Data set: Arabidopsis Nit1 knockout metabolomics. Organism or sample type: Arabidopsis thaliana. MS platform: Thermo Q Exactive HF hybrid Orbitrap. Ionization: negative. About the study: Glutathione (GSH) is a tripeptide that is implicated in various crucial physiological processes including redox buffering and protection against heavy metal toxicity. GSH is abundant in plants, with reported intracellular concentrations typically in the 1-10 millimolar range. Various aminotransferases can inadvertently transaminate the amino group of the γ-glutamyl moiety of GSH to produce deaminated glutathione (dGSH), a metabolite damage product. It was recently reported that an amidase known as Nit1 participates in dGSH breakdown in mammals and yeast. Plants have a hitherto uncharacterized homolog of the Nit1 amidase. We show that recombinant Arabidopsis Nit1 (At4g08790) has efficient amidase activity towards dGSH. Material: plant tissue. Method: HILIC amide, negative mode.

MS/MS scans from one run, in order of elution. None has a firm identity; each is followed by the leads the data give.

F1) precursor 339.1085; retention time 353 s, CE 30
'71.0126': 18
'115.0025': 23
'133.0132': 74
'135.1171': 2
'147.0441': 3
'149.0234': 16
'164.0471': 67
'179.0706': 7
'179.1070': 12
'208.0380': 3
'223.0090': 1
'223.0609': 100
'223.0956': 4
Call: Likely formula C16H20O8 ([M-H]-, ion C16H19O8-). (p = 0.84) The spectrum may be mixed.

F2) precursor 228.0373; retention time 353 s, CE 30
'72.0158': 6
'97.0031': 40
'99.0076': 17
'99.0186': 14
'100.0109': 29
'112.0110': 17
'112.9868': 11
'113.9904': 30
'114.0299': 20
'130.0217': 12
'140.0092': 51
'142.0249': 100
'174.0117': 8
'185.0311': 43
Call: Ion formula probably C6H6N5O5-. (p = 0.71) The spectrum may be mixed.

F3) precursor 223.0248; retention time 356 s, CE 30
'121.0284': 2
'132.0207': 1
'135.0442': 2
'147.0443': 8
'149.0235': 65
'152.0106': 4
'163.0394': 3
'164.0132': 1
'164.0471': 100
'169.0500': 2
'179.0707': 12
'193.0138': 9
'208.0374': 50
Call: Likely formula C10H8O6 ([M-H]-, ion C10H7O6-). Some main peaks are unassigned, so the spectrum may be mixed. The spectrum may be mixed.

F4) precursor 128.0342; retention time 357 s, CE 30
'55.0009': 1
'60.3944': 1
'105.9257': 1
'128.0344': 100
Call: The ion is C5H6NO3-. A better scan would help confirm this.

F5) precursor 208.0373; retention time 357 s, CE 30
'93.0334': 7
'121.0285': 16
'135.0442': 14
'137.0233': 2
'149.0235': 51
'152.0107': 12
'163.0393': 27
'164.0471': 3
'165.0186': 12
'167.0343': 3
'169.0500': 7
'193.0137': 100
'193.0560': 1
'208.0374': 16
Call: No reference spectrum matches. Tentative formulas, best first: C6H11NO5P- (93% of fragment height). If right, neutral C6H12NO5P, [M-H]-.

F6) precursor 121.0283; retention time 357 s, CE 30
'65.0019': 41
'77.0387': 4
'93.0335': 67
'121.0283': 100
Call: Ion formula probably C7H5O2-. A better scan would help confirm this. (p = 0.90)

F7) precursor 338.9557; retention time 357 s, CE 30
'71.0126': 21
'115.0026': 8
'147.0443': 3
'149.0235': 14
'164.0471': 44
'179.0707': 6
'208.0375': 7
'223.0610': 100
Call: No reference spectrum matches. No confident formula.

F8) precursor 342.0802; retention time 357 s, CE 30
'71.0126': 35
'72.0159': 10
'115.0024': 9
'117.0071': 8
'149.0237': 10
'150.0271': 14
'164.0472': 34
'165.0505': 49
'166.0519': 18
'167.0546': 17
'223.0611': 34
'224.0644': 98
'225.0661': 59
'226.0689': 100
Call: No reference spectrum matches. No confident formula.

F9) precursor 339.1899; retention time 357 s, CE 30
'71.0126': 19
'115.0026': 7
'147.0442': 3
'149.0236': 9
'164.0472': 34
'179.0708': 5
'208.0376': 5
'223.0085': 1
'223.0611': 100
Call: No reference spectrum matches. Tentative formulas, best first: C17H27N2O5- (97% of fragment height). The spectrum may be mixed.

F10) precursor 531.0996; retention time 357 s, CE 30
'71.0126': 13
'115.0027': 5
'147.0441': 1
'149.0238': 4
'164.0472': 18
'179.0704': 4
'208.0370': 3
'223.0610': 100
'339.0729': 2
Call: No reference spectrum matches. Tentative formulas, best first: C21H23O16- (100% of fragment height); C22H27O11S2- (100% of fragment height). If right, neutral C21H24O16, [M-H]-.

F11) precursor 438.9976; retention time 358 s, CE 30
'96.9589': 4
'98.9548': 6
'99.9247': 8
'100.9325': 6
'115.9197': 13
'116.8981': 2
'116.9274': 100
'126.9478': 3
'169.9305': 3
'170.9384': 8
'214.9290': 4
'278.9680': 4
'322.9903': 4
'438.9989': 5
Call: Reads as inorganic or metal-containing ion. (p = 0.80)

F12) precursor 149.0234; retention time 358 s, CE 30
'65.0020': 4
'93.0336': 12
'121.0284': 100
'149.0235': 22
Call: Ion formula probably C8H5O3-. (p = 0.90)

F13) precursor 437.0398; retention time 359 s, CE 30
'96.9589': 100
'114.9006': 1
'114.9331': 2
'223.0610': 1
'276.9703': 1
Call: Ion formula probably C15H17O13S-. This ion alone may not settle the call. (p = 0.73)

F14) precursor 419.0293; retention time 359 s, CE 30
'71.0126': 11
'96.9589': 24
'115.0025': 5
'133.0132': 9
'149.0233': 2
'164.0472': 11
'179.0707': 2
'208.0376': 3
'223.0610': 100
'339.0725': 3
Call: Likely formula C15H16O12S ([M-H]-, ion C15H15O12S-).

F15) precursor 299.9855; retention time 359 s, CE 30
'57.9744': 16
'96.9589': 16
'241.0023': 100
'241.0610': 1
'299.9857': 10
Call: Ion formula probably C7H10NO8S2-. (p = 0.50).
Ranked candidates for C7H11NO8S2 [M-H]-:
  N#CSC1OC(COS(=O)(=O)O)C(O)C(O)C1O (in silico) (0.11)
  not listed (0.89)

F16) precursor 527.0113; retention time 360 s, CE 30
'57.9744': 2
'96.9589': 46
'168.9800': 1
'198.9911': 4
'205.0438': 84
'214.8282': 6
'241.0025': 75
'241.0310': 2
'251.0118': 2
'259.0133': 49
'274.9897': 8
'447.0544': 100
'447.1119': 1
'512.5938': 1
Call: Ion formula probably C16H19N2O12S3-. (p = 0.66).
Ranked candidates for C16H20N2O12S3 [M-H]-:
  (N-Sulfoindol-3-yl)methylglucosinolate, O=S(=O)(O)ON=C(Cc1cn(S(=O)(=O)O)c2ccccc12)SC1OC(CO)C(O)C(O)C1O (0.11)
  O=S(=O)(O)OCC1OC(SC(Cc2c[nH]c3ccccc23)=NOS(=O)(=O)O)C(O)C(O)C1O (in silico) (0.04)
  O=S(=O)(O)ON=C(Cc1c[nH]c2ccccc12)SC1OC(CO)C(OS(=O)(=O)O)C(O)C1O (in silico) (0.03)
  not listed (0.82)

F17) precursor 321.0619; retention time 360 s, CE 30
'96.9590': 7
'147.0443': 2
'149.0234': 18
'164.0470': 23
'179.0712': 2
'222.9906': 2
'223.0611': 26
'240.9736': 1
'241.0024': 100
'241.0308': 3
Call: Likely formula C15H14O8 ([M-H]-, ion C15H13O8-). Some main peaks are unassigned, so the spectrum may be mixed.

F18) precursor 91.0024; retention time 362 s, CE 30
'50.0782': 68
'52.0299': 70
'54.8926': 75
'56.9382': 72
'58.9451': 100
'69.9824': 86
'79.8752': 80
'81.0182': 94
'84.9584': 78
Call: Reads as inorganic or metal-containing ion. (p = 0.65)

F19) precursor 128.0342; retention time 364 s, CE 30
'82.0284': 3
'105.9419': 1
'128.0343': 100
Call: The ion is C5H6NO3-. Likely class: Carboxylic acids and derivatives. A better scan would help confirm this. (p = 0.96)

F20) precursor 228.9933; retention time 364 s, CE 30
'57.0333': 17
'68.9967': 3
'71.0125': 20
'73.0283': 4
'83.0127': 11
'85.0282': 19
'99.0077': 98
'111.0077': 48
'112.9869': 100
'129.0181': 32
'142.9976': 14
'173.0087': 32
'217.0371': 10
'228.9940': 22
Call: Ion formula probably C6H8ClO7-. The selected precursor is its M+2 isotope peak. (p = 0.70)

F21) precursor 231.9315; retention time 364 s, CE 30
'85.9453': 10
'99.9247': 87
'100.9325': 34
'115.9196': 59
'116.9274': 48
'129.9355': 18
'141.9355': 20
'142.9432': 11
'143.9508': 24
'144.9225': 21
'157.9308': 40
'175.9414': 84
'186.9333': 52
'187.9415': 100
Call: Reads as inorganic or metal-containing ion. (p = 0.80)

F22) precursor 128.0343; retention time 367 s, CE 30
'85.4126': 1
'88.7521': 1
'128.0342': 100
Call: Ion formula probably C5H6NO3-. A better scan would help confirm this.

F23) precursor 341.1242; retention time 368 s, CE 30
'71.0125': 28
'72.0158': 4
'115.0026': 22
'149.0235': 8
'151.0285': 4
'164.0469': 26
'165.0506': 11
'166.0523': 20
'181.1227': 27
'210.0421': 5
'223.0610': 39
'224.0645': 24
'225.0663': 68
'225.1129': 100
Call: Likely formula C16H22O8 ([M-H]-, ion C16H21O8-). (p = 0.80) The spectrum may be mixed.

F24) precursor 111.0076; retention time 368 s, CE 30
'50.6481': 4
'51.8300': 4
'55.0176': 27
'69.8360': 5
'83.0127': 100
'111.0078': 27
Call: Likely formula C5H4O3 ([M-H]-, ion C5H3O3-). A better scan would help confirm this. (p = 0.71).
Ranked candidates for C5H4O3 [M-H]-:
  3-hydroxy-2H-pyran-2-one, O=c1occcc1O (0.26)
  3-Hydroxy-4H-pyran-4-one, O=c1ccocc1O (0.03)
  not listed (0.71)

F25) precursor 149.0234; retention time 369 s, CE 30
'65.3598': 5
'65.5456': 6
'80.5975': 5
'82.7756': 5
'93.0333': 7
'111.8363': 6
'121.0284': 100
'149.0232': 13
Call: Ion formula probably C8H5O3-. (p = 0.90)

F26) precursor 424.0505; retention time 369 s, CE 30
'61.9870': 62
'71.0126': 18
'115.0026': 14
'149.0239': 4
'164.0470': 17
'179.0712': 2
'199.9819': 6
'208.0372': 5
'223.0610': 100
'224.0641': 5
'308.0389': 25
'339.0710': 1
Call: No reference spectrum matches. No confident formula.

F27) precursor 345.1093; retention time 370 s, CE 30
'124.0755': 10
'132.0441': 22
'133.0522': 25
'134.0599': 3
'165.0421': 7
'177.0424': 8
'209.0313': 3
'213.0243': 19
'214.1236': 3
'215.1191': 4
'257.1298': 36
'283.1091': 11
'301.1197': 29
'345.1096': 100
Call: Likely formula C17H18N2O6 ([M-H]-, ion C17H17N2O6-). (p = 0.85)

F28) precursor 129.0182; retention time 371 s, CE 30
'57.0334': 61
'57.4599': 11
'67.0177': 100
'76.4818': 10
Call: The ion is C5H5O4-. (p = 1.00)

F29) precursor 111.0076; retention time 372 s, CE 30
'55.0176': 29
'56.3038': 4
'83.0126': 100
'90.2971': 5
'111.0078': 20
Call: Likely formula C5H4O3 ([M-H]-, ion C5H3O3-). A better scan would help confirm this. (p = 0.80)
